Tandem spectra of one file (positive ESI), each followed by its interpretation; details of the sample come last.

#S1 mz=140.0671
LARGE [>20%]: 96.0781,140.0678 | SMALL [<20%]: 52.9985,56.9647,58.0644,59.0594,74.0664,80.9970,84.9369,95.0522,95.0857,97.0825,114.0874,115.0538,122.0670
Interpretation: Best ion formula, uncertain: C5H11NNaO2+. A better scan would help confirm this. Estimated probability 0.85. RT = 56 s.
Peak assignments: 140.0678 C5H11NNaO2+ (precursor); 96.0781 C4H11NNa+; 58.0644 C3H8N+; 52.9985 CH2NaO+

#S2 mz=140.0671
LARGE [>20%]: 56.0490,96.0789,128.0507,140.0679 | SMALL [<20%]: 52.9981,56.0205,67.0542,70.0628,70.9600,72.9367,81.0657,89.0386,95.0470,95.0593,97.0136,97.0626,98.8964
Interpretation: Ion C5H11NNaO2+, likely [M+Na]+ of C5H11NO2; structure open. A better scan would help confirm this. Estimated probability 0.78. RT = 56 s.
Peak assignments: 140.0679 C5H11NNaO2+ (precursor); 97.0626 C4H10NaO+; 96.0789 C4H11NNa+; 95.0470 C4H8NaO+; 67.0542 C5H7+; 56.0490 C3H6N+; 52.9981 CH2NaO+

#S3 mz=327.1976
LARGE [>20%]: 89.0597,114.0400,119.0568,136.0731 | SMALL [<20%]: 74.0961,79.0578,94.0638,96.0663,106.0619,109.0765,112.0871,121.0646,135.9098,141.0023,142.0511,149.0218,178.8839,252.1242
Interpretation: [M+H]+ of C14H30O8, probably heptaethylene glycol, OCCOCCOCCOCCOCCOCCOCCO. Class: Organooxygen compounds. A better scan would help confirm this. Estimated probability 0.86. RT = 56 s.
Possible structures for C14H30O8 [M+H]+ (probability): heptaethylene glycol, OCCOCCOCCOCCOCCOCCOCCO 0.86; other 0.14
Peak assignments: 141.0023 C2H5O7+; 121.0646 C8H9O+; 89.0597 C4H9O2+ from *CCOCCO

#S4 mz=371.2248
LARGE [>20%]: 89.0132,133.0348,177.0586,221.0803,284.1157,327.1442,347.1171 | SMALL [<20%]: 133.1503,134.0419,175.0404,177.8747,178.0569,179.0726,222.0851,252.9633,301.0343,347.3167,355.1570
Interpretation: The ion is C16H35O9+. A better scan would help confirm this. Much of the strong signal is not assigned to this ion. RT = 60 s

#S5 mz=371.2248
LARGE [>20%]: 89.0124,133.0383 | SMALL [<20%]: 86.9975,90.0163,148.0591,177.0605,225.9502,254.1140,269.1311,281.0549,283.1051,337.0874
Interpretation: The ion is C16H35O9+. A better scan would help confirm this. Much of the strong signal is not assigned to this ion. RT = 60 s

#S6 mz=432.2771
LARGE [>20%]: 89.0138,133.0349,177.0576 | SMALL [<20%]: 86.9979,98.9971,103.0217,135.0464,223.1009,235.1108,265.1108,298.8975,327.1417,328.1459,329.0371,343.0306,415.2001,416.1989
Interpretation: The ion is C18H42NO10+. A better scan would help confirm this. RT = 62 s

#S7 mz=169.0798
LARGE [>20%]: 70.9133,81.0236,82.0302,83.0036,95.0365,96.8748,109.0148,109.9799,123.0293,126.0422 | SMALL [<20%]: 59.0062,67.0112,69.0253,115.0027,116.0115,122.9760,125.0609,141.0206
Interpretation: Not annotated. RT = 67 s

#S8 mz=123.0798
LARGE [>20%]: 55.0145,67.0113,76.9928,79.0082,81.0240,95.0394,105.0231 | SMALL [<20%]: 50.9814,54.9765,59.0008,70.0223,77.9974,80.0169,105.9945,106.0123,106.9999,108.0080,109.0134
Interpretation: The ion is C8H11O+. A better scan would help confirm this. RT = 67 s

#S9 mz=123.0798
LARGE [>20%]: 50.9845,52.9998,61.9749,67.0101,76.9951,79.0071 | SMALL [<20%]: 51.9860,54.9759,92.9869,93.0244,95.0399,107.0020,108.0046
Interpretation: The ion is C8H11O+. A better scan would help confirm this. Much of the strong signal is not assigned to this ion. RT = 67 s

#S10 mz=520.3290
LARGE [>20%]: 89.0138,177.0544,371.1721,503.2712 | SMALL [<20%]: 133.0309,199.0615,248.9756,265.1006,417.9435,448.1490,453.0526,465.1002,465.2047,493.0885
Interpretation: Best ion formula, uncertain: C22H50NO12+. A better scan would help confirm this. Much of the strong signal is not assigned to this ion. RT = 67 s

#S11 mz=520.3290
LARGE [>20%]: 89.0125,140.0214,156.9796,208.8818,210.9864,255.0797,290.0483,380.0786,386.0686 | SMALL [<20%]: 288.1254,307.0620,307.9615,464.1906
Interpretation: Best ion formula, uncertain: C22H50NO12+. A better scan would help confirm this. Much of the strong signal is not assigned to this ion. RT = 67 s

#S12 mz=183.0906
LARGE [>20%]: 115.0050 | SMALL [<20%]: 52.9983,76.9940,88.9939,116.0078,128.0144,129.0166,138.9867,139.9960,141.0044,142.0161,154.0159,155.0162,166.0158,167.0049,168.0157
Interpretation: The ion is C12H11N2+. A better scan would help confirm this. Much of the strong signal is not assigned to this ion. RT = 69 s

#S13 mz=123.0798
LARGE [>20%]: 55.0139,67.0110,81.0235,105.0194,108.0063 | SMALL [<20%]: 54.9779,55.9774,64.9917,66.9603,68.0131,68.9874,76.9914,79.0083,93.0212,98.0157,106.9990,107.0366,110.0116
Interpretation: The ion is C8H11O+. A better scan would help confirm this. Much of the strong signal is not assigned to this ion. RT = 69 s

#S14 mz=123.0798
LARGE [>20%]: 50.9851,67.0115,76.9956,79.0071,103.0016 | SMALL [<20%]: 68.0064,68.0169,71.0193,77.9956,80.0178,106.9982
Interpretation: The ion is C8H11O+. A better scan would help confirm this. Much of the strong signal is not assigned to this ion. RT = 69 s

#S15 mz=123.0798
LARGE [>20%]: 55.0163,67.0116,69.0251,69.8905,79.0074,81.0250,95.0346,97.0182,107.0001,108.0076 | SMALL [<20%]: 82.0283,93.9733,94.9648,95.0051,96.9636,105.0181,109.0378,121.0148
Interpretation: The ion is C8H11O+. A better scan would help confirm this. RT = 70 s

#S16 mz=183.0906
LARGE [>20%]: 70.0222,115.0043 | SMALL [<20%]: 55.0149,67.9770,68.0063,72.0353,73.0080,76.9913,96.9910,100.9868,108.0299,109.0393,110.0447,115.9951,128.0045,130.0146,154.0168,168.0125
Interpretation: The ion is C12H11N2+. A better scan would help confirm this. Much of the strong signal is not assigned to this ion. RT = 71 s

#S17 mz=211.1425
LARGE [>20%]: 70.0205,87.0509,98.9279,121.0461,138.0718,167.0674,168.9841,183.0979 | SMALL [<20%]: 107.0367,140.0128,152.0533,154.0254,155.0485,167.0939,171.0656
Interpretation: Best ion formula, uncertain: C11H19N2O2+. A better scan would help confirm this. RT = 72 s

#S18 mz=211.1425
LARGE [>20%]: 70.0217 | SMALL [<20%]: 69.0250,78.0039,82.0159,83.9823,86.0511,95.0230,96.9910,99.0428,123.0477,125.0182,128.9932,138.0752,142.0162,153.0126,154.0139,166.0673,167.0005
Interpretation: The ion is C11H19N2O2+. A better scan would help confirm this. Much of the strong signal is not assigned to this ion. RT = 72 s

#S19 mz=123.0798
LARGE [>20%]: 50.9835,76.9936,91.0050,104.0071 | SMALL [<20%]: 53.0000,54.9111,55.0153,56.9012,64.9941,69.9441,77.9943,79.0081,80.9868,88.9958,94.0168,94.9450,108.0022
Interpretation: The ion is C8H11O+. A better scan would help confirm this. Much of the strong signal is not assigned to this ion. RT = 72 s

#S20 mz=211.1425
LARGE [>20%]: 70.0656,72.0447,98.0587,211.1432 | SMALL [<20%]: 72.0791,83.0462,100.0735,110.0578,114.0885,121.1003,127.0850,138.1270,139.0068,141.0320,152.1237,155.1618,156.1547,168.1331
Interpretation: Tentatively Cyclo(proline-leucine), CC(C)CC1NC(=O)C2CCCN2C1=O or a related isomer (C11H18N2O2, [M+H]+). Class: Carboxylic acids and derivatives. Estimated probability 0.61. RT = 74 s.
Possible structures for C11H18N2O2 [M+H]+ (probability): Cyclo(proline-leucine), CC(C)CC1NC(=O)C2CCCN2C1=O 0.61; other 0.39
Peak assignments: 211.1432 C11H19N2O2+ (precursor); 138.1270 C9H16N+; 127.0850 C6H11N2O+; 121.1003 C9H13+; 98.0587 C5H8NO+; 72.0791 C4H10N+; 72.0447 C3H6NO+; 70.0656 C4H8N+

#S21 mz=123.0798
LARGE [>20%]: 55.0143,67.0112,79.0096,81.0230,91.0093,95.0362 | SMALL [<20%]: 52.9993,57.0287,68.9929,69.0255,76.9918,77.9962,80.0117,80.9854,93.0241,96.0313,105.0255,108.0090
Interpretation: The ion is C8H11O+. A better scan would help confirm this. Much of the strong signal is not assigned to this ion. RT = 77 s

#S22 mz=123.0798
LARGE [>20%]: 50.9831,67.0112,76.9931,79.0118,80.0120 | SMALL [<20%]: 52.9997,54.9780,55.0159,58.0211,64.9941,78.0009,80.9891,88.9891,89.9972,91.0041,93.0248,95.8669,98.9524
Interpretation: The ion is C8H11O+. A better scan would help confirm this. Much of the strong signal is not assigned to this ion. RT = 79 s

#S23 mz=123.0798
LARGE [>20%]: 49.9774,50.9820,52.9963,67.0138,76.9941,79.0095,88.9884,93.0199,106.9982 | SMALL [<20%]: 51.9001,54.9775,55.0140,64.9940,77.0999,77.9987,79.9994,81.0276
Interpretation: Best ion formula, uncertain: C8H11O+. A better scan would help confirm this. Much of the strong signal is not assigned to this ion. RT = 81 s

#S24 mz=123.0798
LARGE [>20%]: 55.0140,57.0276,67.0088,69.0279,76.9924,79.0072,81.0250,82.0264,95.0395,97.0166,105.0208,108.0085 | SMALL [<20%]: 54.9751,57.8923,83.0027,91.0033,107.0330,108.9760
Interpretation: Best ion formula, uncertain: C8H11O+. RT = 83 s

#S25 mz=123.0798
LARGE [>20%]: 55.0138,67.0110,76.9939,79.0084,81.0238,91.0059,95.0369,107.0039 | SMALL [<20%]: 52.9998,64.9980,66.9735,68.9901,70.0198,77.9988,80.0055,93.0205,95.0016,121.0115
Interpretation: Best ion formula, uncertain: C8H11O+. A better scan would help confirm this. Much of the strong signal is not assigned to this ion. RT = 83 s

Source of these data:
Source: Antarctic bacteria
Mass spectrometer: Agilent QTOF
Title: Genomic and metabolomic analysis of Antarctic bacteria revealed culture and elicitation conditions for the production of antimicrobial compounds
Tags: Metabolome, Antarctic, Bacteria
Accession: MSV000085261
